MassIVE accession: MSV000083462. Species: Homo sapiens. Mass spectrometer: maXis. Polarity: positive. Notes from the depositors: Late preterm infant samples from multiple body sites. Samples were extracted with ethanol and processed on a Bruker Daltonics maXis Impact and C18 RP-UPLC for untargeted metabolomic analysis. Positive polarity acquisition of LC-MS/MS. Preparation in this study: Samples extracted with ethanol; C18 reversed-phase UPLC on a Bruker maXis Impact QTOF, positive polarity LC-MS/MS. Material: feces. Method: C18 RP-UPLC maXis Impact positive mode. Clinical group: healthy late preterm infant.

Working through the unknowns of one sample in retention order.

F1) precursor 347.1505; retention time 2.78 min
183.0816  11% C13H11O+
207.0815  5%
209.0978  6% C15H13O+
211.0761  100% C14H11O2+
212.0801  12%
225.0915  21% C15H13O2+
229.1005  4% C18H13+
231.0813  6% C17H11O+
233.0977  9% C17H13O+
249.0908  4% C17H13O2+
251.1080  12% C17H15O2+
253.0849  8% C16H13O3+
257.0984  9% C19H13O+
275.1083  10% C19H15O2+
Call: Tentatively Oc1ccc2cc1-c1cc(ccc1O)CC(O)C(O)CC(O)C(O)C2 or a related isomer (C19H22O6, [M+H]+).
Candidates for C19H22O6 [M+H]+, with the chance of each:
  Oc1ccc2cc1-c1cc(ccc1O)CC(O)C(O)CC(O)C(O)C2 (0.35)
  Oc1ccc2cc1-c1cc(ccc1O)CC(O)C(O)C(O)CC(O)C2 (0.11)
  something else (0.54)

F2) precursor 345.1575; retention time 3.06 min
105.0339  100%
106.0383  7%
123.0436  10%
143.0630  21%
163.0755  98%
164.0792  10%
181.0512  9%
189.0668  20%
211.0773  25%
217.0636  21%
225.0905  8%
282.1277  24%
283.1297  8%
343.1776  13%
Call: Best ion formula, uncertain: C20H23O5+. What was isolated is the M+2 isotope of that ion.

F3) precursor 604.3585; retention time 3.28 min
87.0444  19% C4H7O2+
89.0604  40% C4H9O2+
99.0454  18% C5H7O2+
111.0455  22% C6H7O2+
133.0863  100% C6H13O3+
155.0704  39% C8H11O3+
173.0817  16% C8H13O4+
177.1133  35% C8H17O4+
199.0974  16% C10H15O4+
293.1370  18% C16H21O5+
305.1608  15% C14H25O7+
337.1048  20%
365.1397  35%
587.3317  50% C26H51O14+
Call: Likely formula C26H50O14 ([M+NH4]+, ion C26H54NO14+). This scan alone may not settle the call.
